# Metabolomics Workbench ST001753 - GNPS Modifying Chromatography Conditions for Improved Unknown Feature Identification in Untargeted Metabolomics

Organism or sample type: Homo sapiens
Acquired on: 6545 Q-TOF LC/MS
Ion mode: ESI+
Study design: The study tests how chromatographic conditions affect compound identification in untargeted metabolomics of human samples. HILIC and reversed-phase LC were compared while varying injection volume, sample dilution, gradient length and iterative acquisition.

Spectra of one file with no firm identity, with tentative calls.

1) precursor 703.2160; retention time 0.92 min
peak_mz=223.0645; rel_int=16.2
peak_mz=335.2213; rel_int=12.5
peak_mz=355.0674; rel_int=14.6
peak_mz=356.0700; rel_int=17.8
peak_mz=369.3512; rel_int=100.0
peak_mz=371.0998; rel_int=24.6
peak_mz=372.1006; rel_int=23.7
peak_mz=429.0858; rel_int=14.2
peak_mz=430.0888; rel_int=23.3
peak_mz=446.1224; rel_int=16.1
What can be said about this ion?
No formula scored well. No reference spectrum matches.

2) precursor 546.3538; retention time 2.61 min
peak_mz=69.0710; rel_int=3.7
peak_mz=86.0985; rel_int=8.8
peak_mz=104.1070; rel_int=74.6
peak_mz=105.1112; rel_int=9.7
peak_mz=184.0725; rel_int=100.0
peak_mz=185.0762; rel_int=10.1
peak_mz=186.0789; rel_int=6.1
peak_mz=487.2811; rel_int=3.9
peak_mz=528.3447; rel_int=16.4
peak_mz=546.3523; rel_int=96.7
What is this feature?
Probably LPC 20:3, C28H52NO7P, as [M+H]+. Confidence 0.71.
Peaks:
546.3523: precursor
528.3447: C28H51NO6P+
184.0725: C5H15NO4P+
104.1070: C5H14NO+

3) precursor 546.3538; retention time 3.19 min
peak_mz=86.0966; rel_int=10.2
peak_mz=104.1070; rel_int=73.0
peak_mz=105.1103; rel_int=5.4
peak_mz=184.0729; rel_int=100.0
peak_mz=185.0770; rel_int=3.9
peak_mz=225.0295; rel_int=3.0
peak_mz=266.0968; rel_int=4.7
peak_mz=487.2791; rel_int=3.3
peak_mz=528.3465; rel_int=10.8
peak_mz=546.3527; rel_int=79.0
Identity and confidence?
Probably LPC 20:3, C28H52NO7P, as [M+H]+. Confidence 0.71.
Peaks:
546.3527: precursor
528.3465: C28H51NO6P+
184.0729: C5H15NO4P+
104.1070: C5H14NO+
86.0966: C5H12N+

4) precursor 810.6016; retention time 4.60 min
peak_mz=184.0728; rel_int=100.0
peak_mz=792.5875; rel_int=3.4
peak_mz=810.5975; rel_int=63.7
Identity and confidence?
Ion C46H85NO8P+, likely [M+H]+ of C46H84NO8P; structure open. Confidence 0.81.
Peaks:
810.5975: precursor
184.0728: C5H15NO4P+

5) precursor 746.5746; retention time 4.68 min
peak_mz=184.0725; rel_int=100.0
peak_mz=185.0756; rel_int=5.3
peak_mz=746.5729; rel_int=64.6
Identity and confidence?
Ion formula probably C40H81N3O7P+. Confidence 0.67.

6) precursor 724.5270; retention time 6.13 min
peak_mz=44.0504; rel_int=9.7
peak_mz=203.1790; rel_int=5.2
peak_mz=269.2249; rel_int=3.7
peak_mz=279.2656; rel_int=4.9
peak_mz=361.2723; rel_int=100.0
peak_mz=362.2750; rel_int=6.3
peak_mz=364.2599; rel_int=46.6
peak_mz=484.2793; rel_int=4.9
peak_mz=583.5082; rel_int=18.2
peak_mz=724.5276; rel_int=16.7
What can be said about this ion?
A weak lead: PE O-36:5, C41H74NO7P, [M+H]+. Confidence 0.57.
Peaks:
724.5276: precursor
583.5082: C39H67O3+
484.2793: C25H43NO6P+
361.2723: C23H37O3+
279.2656: C19H35O+
203.1790: C15H23+
44.0504: C2H6N+

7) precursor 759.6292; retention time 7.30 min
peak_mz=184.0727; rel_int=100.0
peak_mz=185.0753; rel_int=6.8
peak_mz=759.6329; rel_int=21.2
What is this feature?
Probably SM 38:1;O2, C43H87N2O6P, as [M+H]+. This scan alone may not settle the call. Confidence 0.86.
Peaks:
759.6329: precursor
184.0727: C5H15NO4P+

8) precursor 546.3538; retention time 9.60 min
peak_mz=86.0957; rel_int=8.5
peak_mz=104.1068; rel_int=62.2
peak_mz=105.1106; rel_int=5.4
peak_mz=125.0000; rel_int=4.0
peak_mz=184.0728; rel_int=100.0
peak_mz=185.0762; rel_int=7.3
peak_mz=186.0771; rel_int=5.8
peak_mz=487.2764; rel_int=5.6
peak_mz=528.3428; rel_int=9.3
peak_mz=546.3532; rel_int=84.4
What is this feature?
Probably LPC 20:3, C28H52NO7P, as [M+H]+. Confidence 0.71.
Peaks:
546.3532: precursor
528.3428: C28H51NO6P+
487.2764: C25H44O7P+
184.0728: C5H15NO4P+
104.1068: C5H14NO+
86.0957: C5H12N+

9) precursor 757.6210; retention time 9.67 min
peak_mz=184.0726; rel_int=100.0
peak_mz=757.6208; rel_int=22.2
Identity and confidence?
Ion C43H86N2O6P+, likely [M+H]+ of C43H85N2O6P; structure open. This scan alone may not settle the call. Confidence 0.86.
Peaks:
757.6208: precursor
184.0726: C5H15NO4P+

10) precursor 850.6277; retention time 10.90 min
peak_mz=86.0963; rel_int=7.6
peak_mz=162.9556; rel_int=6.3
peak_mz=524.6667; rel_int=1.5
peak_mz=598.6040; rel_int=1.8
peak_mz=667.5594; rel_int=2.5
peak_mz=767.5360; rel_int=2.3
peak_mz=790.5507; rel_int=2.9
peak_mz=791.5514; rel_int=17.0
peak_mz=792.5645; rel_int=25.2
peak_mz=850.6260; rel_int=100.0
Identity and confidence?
Ion formula probably C47H90NNaO8P+.
Peaks:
850.6260: precursor
791.5514: C44H81NaO8P+
86.0963: C5H12N+

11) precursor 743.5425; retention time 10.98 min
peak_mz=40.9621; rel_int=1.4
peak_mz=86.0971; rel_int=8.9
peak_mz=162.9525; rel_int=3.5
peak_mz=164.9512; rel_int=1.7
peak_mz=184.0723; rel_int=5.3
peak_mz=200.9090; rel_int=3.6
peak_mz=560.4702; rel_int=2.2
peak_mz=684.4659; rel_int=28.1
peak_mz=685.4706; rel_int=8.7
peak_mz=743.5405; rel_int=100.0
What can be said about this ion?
Neutral losses: C3H9N to 684.4659. By mass alone: 86.0971 C5H12N+. No formula scored well. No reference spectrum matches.

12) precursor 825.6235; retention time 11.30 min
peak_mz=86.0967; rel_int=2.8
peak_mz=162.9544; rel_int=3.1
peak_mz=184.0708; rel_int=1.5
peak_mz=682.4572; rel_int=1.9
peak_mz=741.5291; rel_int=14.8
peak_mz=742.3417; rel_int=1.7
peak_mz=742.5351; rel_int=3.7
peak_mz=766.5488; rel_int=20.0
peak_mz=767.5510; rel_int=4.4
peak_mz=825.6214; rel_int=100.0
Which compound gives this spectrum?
Neutral losses: C3H9N to 766.5488. By mass alone: 86.0967 C5H12N+. No formula scored well. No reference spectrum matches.

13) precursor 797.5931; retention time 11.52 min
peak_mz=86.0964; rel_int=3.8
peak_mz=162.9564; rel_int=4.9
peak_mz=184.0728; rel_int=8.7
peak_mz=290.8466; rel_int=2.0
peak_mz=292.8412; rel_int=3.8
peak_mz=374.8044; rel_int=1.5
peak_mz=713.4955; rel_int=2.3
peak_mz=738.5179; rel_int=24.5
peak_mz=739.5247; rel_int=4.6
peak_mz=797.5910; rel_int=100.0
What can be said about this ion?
Neutral losses: C3H9N to 738.5179. By mass alone: 86.0964 C5H12N+. No formula scored well. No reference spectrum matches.

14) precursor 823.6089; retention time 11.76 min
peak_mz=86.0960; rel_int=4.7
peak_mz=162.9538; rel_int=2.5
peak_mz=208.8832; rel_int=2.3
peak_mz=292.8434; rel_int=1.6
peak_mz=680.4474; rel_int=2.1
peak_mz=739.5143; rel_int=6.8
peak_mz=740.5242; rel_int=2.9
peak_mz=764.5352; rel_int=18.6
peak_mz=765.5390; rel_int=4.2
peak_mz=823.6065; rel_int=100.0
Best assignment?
Neutral losses: C3H9N to 764.5352. By mass alone: 86.0960 C5H12N+. Possible markers: 86.0960 (leucine or isoleucine immonium). No formula scored well. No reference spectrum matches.

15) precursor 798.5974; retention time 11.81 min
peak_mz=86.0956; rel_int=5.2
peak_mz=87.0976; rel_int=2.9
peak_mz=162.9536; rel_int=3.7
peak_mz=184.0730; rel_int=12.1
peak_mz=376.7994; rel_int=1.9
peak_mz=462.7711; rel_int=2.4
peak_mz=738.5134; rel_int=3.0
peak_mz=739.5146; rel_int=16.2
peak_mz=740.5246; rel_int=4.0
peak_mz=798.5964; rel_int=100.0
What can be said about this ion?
Ion formula probably C45H85NO8P+. This scan alone may not settle the call.

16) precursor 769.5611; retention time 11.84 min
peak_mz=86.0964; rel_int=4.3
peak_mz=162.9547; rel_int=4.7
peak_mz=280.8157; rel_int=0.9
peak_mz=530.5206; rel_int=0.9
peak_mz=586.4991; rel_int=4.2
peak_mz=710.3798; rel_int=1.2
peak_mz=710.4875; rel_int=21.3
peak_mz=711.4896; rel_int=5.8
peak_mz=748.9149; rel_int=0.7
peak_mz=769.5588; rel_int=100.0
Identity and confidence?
Neutral losses: C3H9N to 710.4875. By mass alone: 86.0964 C5H12N+. Possible markers: 86.0964 (leucine or isoleucine immonium). No formula scored well. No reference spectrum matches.

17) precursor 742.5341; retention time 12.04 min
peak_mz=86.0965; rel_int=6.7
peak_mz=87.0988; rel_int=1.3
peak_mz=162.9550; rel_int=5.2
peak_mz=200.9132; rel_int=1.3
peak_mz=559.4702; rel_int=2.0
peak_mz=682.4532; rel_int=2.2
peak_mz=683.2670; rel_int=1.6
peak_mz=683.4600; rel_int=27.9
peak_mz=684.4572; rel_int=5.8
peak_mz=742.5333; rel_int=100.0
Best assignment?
Ion C39H78NNaO8P+, likely [M+Na]+ of C39H78NO8P; structure open. Confidence 0.79.
Peaks:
742.5333: precursor
684.4572: C35H68NNaO8P+
683.4600: C36H69NaO8P+
86.0965: C5H12N+

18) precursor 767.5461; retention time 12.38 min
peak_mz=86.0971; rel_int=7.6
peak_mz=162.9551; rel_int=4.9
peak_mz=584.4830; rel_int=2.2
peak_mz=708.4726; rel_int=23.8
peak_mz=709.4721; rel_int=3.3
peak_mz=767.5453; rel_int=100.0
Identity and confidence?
Neutral losses: C3H9N to 708.4726. By mass alone: 86.0971 C5H12N+. Possible markers: 86.0971 (leucine or isoleucine immonium). No formula scored well. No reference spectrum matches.

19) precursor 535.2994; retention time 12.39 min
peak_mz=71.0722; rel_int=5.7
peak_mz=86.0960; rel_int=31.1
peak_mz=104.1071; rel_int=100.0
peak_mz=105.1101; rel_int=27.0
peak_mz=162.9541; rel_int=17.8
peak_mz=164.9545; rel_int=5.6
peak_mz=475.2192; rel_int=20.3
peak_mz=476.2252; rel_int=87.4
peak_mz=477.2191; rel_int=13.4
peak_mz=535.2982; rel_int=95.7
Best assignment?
Neutral losses: C3H9N to 476.2252. By mass alone: 104.1071 C5H14NO+, 86.0960 C5H12N+. Possible markers: 104.1071 (choline). No formula scored well. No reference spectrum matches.

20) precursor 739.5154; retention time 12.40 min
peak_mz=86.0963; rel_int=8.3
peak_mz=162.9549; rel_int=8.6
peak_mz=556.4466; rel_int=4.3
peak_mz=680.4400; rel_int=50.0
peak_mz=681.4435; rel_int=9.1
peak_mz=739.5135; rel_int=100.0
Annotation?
Neutral losses: C3H9N to 680.4400. By mass alone: 86.0963 C5H12N+. No formula scored well. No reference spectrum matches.

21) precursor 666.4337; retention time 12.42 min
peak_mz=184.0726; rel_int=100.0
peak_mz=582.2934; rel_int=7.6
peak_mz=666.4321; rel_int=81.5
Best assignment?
Ion C33H65NO10P+, likely [M+H]+ of C33H64NO10P; structure open. This scan alone may not settle the call. Confidence 0.78.
Peaks:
666.4321: precursor
184.0726: C5H15NO4P+

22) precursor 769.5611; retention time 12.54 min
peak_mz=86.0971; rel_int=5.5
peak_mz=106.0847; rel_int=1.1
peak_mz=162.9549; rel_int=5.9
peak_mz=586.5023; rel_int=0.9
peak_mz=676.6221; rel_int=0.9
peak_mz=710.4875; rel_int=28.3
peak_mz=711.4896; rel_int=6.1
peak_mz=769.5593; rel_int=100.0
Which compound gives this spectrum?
Neutral losses: C3H9N to 710.4875. By mass alone: 86.0971 C5H12N+. Possible markers: 86.0971 (leucine or isoleucine immonium). No formula scored well. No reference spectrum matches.

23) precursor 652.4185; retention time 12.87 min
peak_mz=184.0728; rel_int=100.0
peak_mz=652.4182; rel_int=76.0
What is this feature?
Ion formula probably C32H63NO10P+. Confidence 0.72.
Peaks:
652.4182: precursor
184.0728: C5H15NO4P+

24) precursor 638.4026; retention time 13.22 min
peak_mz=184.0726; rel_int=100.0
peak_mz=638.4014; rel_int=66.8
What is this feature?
Tentative formulas, best first: C31H61NO10P+, score 0.16. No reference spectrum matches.

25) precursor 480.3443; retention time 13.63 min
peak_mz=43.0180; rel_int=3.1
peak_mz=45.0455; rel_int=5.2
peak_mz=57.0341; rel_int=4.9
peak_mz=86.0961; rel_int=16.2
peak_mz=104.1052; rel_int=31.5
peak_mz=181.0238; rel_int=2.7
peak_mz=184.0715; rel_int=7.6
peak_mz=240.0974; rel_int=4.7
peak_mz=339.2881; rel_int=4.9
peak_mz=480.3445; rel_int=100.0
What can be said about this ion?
Ion C24H51NO6P+, likely [M+H]+ of C24H50NO6P; structure open. Confidence 0.90.
Peaks:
480.3445: precursor
339.2881: C21H39O3+
240.0974: C8H19NO5P+
184.0715: C5H15NO4P+
86.0961: C5H12N+
57.0341: C3H5O+
43.0180: C2H3O+

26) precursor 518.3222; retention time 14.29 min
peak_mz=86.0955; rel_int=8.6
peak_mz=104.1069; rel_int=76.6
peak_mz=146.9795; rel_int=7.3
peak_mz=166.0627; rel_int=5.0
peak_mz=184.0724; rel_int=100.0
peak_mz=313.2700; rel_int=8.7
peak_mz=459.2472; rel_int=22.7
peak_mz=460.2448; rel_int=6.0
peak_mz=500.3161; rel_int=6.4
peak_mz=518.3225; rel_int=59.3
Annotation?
Ion C26H49NO7P+, likely [M+H]+ of C26H48NO7P; structure open. Confidence 0.87.
Peaks:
518.3225: precursor
500.3161: C26H47NO6P+
460.2448: C22H39NO7P+
459.2472: C23H40O7P+
184.0724: C5H15NO4P+
166.0627: C5H13NO3P+
104.1069: C5H14NO+
86.0955: C5H12N+

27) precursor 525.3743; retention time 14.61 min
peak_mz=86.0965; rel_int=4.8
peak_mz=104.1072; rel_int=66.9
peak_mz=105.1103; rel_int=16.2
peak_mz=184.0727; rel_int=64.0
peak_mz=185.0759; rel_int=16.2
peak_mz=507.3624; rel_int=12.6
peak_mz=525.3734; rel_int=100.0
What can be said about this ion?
Neutral losses: H2O to 507.3624. By mass alone: 104.1072 C5H14NO+, 86.0965 C5H12N+. Possible markers: 104.1072 (choline). No formula scored well. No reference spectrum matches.

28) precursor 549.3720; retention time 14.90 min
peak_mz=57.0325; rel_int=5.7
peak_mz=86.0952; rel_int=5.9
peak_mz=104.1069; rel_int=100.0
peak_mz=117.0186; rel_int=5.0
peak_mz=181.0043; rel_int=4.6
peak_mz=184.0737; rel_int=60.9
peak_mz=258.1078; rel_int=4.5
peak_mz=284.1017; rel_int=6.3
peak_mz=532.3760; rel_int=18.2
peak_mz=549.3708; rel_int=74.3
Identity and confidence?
By mass alone: 104.1069 C5H14NO+, 86.0952 C5H12N+, 57.0325 C3H5O+. Possible markers: 104.1069 (choline). Tentative formulas, best first: C27H53N2O9+, score 0.32. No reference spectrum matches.

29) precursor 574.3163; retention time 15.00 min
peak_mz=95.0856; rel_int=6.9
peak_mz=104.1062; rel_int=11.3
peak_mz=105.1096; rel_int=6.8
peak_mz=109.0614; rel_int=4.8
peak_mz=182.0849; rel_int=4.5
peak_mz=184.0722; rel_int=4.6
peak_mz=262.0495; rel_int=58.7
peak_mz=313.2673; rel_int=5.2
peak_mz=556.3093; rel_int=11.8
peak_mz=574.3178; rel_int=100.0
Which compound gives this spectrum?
Neutral losses: H2O to 556.3093. By mass alone: 104.1062 C5H14NO+, 95.0856 C7H11+. Possible markers: 104.1062 (choline). No formula scored well. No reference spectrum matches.

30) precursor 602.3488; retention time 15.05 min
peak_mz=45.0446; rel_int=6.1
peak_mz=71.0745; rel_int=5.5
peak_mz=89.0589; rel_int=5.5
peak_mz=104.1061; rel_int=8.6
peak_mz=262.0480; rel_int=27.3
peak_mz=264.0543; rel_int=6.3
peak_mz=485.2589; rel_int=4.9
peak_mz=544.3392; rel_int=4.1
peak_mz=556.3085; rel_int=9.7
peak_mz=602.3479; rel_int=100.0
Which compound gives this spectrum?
Neutral losses: C2H6O to 556.3085. By mass alone: 104.1061 C5H14NO+, 89.0589 C4H9O2+. Possible markers: 104.1061 (choline), 89.0589 (polyethylene glycol unit). No formula scored well. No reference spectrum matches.

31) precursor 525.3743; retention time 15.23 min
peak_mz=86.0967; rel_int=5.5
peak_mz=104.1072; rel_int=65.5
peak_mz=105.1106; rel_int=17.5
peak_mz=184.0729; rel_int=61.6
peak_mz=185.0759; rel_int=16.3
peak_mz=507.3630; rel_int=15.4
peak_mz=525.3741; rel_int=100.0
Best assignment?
Neutral losses: H2O to 507.3630. By mass alone: 104.1072 C5H14NO+, 86.0967 C5H12N+. Possible markers: 104.1072 (choline). No formula scored well. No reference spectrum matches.

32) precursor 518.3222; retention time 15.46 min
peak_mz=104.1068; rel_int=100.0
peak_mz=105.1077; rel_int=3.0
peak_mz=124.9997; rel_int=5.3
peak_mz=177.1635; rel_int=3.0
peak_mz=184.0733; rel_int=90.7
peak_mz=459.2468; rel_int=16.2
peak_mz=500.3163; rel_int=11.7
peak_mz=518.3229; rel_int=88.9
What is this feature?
Ion C26H49NO7P+, likely [M+H]+ of C26H48NO7P; structure open. Confidence 0.88.
Peaks:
518.3229: precursor
500.3163: C26H47NO6P+
459.2468: C23H40O7P+
184.0733: C5H15NO4P+
124.9997: C2H6O4P+
104.1068: C5H14NO+

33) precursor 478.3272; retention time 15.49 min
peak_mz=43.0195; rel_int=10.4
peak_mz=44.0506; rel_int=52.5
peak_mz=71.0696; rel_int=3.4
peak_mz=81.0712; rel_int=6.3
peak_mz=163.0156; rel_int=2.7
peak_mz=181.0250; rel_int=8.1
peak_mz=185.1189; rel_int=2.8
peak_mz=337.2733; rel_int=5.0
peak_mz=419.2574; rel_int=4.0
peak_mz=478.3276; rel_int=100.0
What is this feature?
The ion is C24H49NO6P+. This scan alone may not settle the call. Confidence 0.96.
Peaks:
478.3276: precursor
419.2574: C21H40O6P+
337.2733: C21H37O3+
181.0250: C5H10O5P+
163.0156: C5H8O4P+
81.0712: C6H9+
44.0506: C2H6N+

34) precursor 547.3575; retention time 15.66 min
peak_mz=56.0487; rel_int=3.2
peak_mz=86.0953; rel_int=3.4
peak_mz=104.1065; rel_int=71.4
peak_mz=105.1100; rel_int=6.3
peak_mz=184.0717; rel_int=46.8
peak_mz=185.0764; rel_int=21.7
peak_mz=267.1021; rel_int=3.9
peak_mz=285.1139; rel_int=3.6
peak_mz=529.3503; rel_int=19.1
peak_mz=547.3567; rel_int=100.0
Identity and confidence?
Neutral losses: H2O to 529.3503. By mass alone: 104.1065 C5H14NO+. Possible markers: 104.1065 (choline). No formula scored well. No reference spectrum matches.
